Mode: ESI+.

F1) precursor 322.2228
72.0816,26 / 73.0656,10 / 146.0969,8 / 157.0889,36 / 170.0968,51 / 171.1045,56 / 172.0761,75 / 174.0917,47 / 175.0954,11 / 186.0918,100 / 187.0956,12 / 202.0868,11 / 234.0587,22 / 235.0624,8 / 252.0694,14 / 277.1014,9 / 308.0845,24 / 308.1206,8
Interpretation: Small ions: 73.0656 C4H9O+, 72.0816 C4H10N+. Formula: undetermined. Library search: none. tR 16.9 min.

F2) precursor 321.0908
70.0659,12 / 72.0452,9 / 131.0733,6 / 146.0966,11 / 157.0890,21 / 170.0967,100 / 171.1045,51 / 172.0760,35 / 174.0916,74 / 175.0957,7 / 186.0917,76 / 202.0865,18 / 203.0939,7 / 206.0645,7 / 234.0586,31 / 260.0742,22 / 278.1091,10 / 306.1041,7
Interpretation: Reads as calcium adduct ion (CaC9H21N4O4S+). tR 16.9 min.

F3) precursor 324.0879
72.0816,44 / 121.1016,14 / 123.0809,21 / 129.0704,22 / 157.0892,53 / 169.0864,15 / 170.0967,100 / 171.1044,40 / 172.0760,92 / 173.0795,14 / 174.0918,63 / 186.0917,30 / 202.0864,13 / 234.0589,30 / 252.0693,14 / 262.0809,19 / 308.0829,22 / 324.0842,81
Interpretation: Reads as calcium adduct ion (CaC15H19NO3Na+). tR 16.9 min.

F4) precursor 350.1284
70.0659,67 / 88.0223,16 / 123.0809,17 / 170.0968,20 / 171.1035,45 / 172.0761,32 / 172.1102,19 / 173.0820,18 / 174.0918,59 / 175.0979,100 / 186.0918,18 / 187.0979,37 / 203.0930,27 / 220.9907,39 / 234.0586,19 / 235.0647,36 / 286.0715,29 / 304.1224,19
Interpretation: Small ions: 123.0809 C8H11O+, 70.0659 C4H8N+. Often a marker: 70.0659 (proline immonium); isomers are possible. Ranked ion formulas (unconfirmed): C14H24NO7S+ (score 0.30, explains 83%). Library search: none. tR 16.9 min.

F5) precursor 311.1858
57.0707,29 (C4H9+) / 95.0862,40 (C7H11+) / 97.0655,46 (C6H9O+) / 99.0447,31 (C5H7O2+) / 107.0861,24 (C8H11+) / 111.0810,28 (C7H11O+) / 113.0602,24 (C6H9O2+ (loss of C11H18O3)) / 115.0757,30 (C6H11O2+ (loss of C11H16O3)) / 121.1016,32 (C9H13+ (loss of C8H14O5)) / 123.0809,92 (C8H11O+ (loss of C9H16O4)) / 137.0965,23 (C9H13O+ (loss of C8H14O4)) / 170.0968,27 / 171.1045,55 / 172.0759,65 / 174.0915,31 / 186.0917,100 / 253.0727,30 / 297.0710,71
Interpretation: Ion formula probably C17H27O5+. The call may need more than this one scan. tR 16.9 min.

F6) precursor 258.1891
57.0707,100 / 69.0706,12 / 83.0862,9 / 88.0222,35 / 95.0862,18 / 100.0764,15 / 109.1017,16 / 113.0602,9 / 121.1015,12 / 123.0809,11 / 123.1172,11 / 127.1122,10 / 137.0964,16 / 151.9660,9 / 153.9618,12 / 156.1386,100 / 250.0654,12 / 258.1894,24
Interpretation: Ranked ion formulas (unconfirmed): C14H28NOS+ (score 0.84, explains 84%). If C14H28NOS+: fragments: 156.1386 C9H18NO+, 137.0964 C9H13O+, 127.1122 C8H15O+, 123.1172 C9H15+, 123.0809 C8H11O+, 121.1015 C9H13+, 109.1017 C8H13+, 100.0764 C5H10NO+, 95.0862 C7H11+, 88.0222 C3H6NS+, 83.0862 C6H11+, 69.0706 C5H9+, 57.0707 C4H9+. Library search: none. tR 16.9 min.

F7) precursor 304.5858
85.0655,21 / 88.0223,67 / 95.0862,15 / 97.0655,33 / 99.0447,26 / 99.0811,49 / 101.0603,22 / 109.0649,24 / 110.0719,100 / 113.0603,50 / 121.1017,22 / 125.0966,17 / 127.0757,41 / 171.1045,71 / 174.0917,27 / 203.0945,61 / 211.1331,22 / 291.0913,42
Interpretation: Small ions: 101.0603 C5H9O2+, 99.0811 C6H11O+, 99.0447 C5H7O2+, 97.0655 C6H9O+, 95.0862 C7H11+, 85.0655 C5H9O+. Formula: undetermined. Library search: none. tR 16.9 min.

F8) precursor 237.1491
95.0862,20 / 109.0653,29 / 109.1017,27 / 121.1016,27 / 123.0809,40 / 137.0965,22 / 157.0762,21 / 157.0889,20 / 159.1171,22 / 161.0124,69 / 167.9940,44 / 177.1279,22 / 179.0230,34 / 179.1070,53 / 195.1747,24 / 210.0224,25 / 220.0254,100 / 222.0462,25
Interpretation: Neutral losses: C2H4O2 to 177.1279. Small ions: 159.1171 C12H15+, 123.0809 C8H11O+, 121.1016 C9H13+, 109.1017 C8H13+, 109.0653 C7H9O+, 95.0862 C7H11+. Formula: undetermined. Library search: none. tR 16.9 min.

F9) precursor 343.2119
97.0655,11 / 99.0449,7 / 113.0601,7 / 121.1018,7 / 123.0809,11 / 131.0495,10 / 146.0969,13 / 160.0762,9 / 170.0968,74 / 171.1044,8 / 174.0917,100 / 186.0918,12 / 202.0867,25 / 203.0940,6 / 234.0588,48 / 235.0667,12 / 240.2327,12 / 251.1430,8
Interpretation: Ion formula probably C18H31O6+. This ion alone may not settle the call. Much of the strong signal is not assigned to this ion. tR 16.9 min.

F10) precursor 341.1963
57.0707,34 (C4H9+) / 90.0952,62 / 95.0862,35 (C7H11+) / 97.0654,53 (C6H9O+) / 99.0083,41 (C4H3O3+) / 99.0447,70 (C5H7O2+) / 109.1018,33 (C8H13+) / 113.0602,82 (C6H9O2+) / 123.0809,60 (C8H11O+) / 167.9940,40 / 170.0968,50 / 172.0761,69 / 174.0555,49 / 174.0916,100 / 186.0918,73 / 252.0690,45 / 253.0728,42 / 323.0190,42
Interpretation: Ion formula probably C18H29O6+. This ion alone may not settle the call. tR 16.9 min.

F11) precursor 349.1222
70.0659,82 (C4H8N+) / 157.0889,23 (C11H11N+•) / 170.0968,43 / 171.1039,42 / 172.0761,29 (C11H10NO+ (loss of C6H11NO3S)) / 172.1103,15 / 174.0917,100 / 175.0978,49 / 186.0917,30 (C12H12NO+ (loss of C5H9NO3S)) / 187.0979,44 (C9H15O4+ (loss of C8H6N2S)) / 202.0867,24 (C12H12NO2+ (loss of C5H9NO2S)) / 220.9907,22 / 234.0587,46 (C12H12NO2S+ (loss of C5H9NO2)) / 235.0646,27 (C15H9NO2+•) / 286.0713,14 / 303.1168,29 (C16H19N2O2S+ (loss of CH2O2)) / 304.1220,20 / 349.1234,16 (precursor)
Interpretation: Tentatively CN(C)c1cccc2c(S(=O)(=O)N3CCCC3C(=O)O)cccc12 or a related isomer (C17H20N2O4S, [M+H]+). Likely class: Naphthalenes. tR 16.9 min.
Chance of each structure for C17H20N2O4S [M+H]+: CN(C)c1cccc2c(S(=O)(=O)N3CCCC3C(=O)O)cccc12, p=0.36 | none of these, p=0.64

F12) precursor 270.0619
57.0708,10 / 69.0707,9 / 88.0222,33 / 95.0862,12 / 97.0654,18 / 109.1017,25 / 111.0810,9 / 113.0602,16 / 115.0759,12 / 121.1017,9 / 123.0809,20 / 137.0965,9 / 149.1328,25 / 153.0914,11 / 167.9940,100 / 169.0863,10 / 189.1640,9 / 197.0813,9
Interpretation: Ranked ion formulas (unconfirmed): C12H16NO2S2+ (score 0.73, explains 82%). Top candidate: [M+H]+ of C12H15NO2S2. If C12H16NO2S2+: peaks explained: 167.9940 C7H6NS2+, 153.0914 C9H13O2+, 137.0965 C9H13O+, 123.0809 C8H11O+, 121.1017 C9H13+, 115.0759 C6H11O2+, 113.0602 C6H9O2+, 111.0810 C7H11O+, 109.1017 C8H13+, 97.0654 C6H9O+, 95.0862 C7H11+, 88.0222 C3H6NS+, 69.0707 C5H9+, 57.0708 C4H9+. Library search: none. tR 17.0 min.

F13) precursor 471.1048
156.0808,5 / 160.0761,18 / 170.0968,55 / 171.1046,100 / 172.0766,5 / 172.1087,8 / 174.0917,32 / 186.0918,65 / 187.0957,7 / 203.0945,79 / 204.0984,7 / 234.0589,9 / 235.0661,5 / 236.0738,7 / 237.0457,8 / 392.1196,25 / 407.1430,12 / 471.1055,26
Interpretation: Ranked ion formulas (unconfirmed): C14H25N4O10P2+ (score 0.35, explains 95%). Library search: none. tR 17.0 min.

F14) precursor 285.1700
59.0500,38 (C3H7O+) / 69.0707,43 (C5H9+) / 81.0706,41 (C6H9+) / 88.0223,37 / 95.0862,39 (C7H11+ (loss of C8H14O5)) / 97.0655,100 (C6H9O+ (loss of C9H16O4)) / 99.0447,86 (C5H7O2+ (loss of C10H18O3)) / 99.0811,46 (C6H11O+ (loss of C9H14O4)) / 101.0604,86 (C5H9O2+ (loss of C10H16O3)) / 107.0860,52 (C8H11+ (loss of C7H14O5)) / 109.0652,49 (C7H9O+ (loss of C8H16O4)) / 109.1016,35 (C8H13+ (loss of C7H12O5)) / 113.0604,46 (C6H9O2+ (loss of C9H16O3)) / 121.1016,42 (C9H13+ (loss of C6H12O5)) / 123.0808,95 (C8H11O+ (loss of C7H14O4)) / 125.0964,54 (C8H13O+ (loss of C7H12O4)) / 127.0758,57 (C7H11O2+ (loss of C8H14O3)) / 157.0890,52
Interpretation: Ion C15H25O5+, likely [M+H]+ of C15H24O5; structure open. tR 17.0 min.

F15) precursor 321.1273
70.0659,4 (C4H8N+) / 72.0451,4 (C3H6NO+) / 146.0964,7 (C10H12N+ (loss of C6H9NO3S)) / 157.0891,7 (C11H11N+•) / 170.0967,49 / 171.1045,35 / 172.0760,10 (C11H10NO+ (loss of C5H11NO2S)) / 174.0917,42 / 186.0917,67 (C12H12NO+ (loss of C4H9NO2S)) / 187.0956,4 / 202.0868,10 (C12H12NO2+ (loss of C4H9NOS)) / 203.0936,4 / 234.0588,23 (C12H12NO2S+ (loss of C4H9NO)) / 239.1180,3 / 260.0742,16 / 278.1100,4 / 291.1166,6 (C15H19N2O2S+ (loss of CH2O)) / 321.1281,100 (precursor)
Interpretation: Ion C16H21N2O3S+, likely [M+H]+ of C16H20N2O3S; structure open. Likely class: Naphthalenes. tR 17.0 min.

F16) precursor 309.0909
57.0708,10 (C4H9+) / 88.0224,10 (C3H6NS+) / 109.1017,9 (C8H13+ (loss of C6H4N2O4S)) / 113.0602,10 (C6H9O2+ (loss of C8H8N2O2S)) / 121.1017,13 (C9H13+ (loss of C5H4N2O4S)) / 123.0810,31 (C8H11O+ (loss of C6H6N2O3S)) / 137.0963,9 (C9H13O+ (loss of C5H4N2O3S)) / 157.0890,20 (C11H11N+•) / 170.0970,16 / 171.1046,24 / 172.0761,70 (C11H10NO+ (loss of C3H7NO3S)) / 174.0917,22 / 186.0918,37 (C12H12NO+ (loss of C2H5NO3S)) / 250.0775,9 (C12H14N2O2S+•) / 251.0618,16 (C12H13NO3S+•) / 252.0691,37 (C12H14NO3S+ (loss of C2H3NO)) / 294.0674,67 (C13H14N2O4S+•) / 309.0914,100 (precursor)
Interpretation: Tentatively CN(C)c1cccc2c(S(=O)(=O)NCC(=O)O)cccc12 (C14H16N2O4S, [M+H]+). tR 17.0 min.
Chance of each structure for C14H16N2O4S [M+H]+: CN(C)c1cccc2c(S(=O)(=O)NCC(=O)O)cccc12, p=0.51 | none of these, p=0.49

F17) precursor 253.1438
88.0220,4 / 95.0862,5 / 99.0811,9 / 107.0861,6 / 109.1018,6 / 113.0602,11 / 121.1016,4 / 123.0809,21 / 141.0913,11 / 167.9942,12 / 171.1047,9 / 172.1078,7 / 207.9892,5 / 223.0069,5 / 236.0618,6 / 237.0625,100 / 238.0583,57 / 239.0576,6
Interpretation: Ion formula probably C14H21O4+. The call may need more than this one scan. tR 17.0 min.

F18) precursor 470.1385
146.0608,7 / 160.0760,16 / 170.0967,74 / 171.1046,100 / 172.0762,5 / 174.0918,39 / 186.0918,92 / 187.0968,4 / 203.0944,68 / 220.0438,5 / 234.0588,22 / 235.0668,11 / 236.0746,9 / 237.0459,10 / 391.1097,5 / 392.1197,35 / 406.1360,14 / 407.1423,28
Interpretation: Ranked ion formulas (unconfirmed): C23H24N3O6S+ (score 0.54, explains 92%). Top candidate: [M+H]+ of C23H23N3O6S. If C23H24N3O6S+: fragment formulas: 392.1197 C19H22NO6S+, 236.0746 C12H14NO2S+, 234.0588 C12H12NO2S+, 220.0438 C11H10NO2S+, 186.0918 C12H12NO+, 172.0762 C11H10NO+, 160.0760 C10H10NO+, 146.0608 C9H8NO+. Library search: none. tR 17.0 min.

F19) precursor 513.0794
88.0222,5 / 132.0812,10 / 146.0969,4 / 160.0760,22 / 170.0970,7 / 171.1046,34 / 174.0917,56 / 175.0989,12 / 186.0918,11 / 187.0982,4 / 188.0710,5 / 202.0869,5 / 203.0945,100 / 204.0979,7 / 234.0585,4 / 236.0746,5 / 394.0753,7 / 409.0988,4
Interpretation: Small ions: 132.0812 C9H10N+. Formula: undetermined. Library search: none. tR 17.0 min.

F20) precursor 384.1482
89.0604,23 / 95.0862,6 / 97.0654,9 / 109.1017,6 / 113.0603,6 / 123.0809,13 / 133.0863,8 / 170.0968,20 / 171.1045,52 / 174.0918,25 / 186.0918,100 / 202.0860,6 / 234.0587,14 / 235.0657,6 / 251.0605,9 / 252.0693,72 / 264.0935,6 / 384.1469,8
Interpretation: Ranked ion formulas (unconfirmed): C18H26NO6S+ (score 0.52, explains 91%). Top candidate: [M+H]+ of C18H25NO6S. If C18H26NO6S+: peaks explained: 252.0693 C12H14NO3S+, 251.0605 C9H15O6S+, 235.0657 C9H15O5S+, 234.0587 C12H12NO2S+, 186.0918 C12H12NO+, 133.0863 C6H13O3+, 123.0809 C8H11O+, 113.0603 C6H9O2+, 109.1017 C8H13+, 97.0654 C6H9O+, 95.0862 C7H11+, 89.0604 C4H9O2+. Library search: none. tR 17.0 min.

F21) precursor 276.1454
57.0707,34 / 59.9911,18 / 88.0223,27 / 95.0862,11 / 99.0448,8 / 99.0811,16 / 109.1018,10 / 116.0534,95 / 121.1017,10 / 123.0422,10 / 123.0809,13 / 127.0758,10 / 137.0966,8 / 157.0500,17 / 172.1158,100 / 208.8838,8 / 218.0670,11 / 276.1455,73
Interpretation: Ranked ion formulas (unconfirmed): C13H26NOS2+ (score 0.82, explains 74%). Top candidate: [M+H]+ of C13H25NOS2. If C13H26NOS2+: assigned ions: 218.0670 C9H16NOS2+, 172.1158 C9H18NS+, 137.0966 C9H13O+, 123.0809 C8H11O+, 121.1017 C9H13+, 116.0534 C5H10NS+, 109.1018 C8H13+, 99.0811 C6H11O+, 95.0862 C7H11+, 88.0223 C3H6NS+, 59.9911 CH2NS+, 57.0707 C4H9+. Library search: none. tR 17.0 min.

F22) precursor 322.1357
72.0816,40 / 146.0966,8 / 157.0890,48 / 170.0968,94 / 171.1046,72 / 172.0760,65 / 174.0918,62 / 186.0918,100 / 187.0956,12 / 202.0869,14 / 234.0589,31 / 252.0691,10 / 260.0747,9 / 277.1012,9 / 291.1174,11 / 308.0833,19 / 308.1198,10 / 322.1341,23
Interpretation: Small ions: 72.0816 C4H10N+. Ranked ion formulas (unconfirmed): C12H25N3O3PS+ (score 0.13, explains 90%). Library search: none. tR 17.0 min.

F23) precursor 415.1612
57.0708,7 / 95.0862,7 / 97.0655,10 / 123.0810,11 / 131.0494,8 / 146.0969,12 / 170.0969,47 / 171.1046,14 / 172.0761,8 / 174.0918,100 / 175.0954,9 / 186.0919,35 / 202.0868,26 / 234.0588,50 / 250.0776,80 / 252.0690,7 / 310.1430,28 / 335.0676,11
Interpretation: Small ions: 146.0969 C10H12N+, 123.0810 C8H11O+, 97.0655 C6H9O+, 95.0862 C7H11+, 57.0708 C4H9+. Formula: undetermined. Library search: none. tR 17.0 min.

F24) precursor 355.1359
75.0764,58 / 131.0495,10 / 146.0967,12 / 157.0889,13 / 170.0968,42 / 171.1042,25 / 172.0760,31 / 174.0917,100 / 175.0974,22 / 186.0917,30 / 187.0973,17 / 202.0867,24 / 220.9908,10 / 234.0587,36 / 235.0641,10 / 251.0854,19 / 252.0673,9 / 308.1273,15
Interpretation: Small ions: 146.0967 C10H12N+. Formula: undetermined. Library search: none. tR 17.0 min.

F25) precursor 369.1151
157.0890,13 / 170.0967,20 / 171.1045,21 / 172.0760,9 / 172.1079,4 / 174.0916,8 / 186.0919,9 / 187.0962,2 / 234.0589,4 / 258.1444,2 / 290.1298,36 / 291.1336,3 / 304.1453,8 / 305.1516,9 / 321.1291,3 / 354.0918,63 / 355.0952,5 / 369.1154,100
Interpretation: Ranked ion formulas (unconfirmed): C13H25N2O6S2+ (score 0.13, explains 73%). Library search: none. tR 17.0 min.

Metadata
Source given for the study: environmental samples
Method: amino acid targeted analysis
Material: fracking fluid
Data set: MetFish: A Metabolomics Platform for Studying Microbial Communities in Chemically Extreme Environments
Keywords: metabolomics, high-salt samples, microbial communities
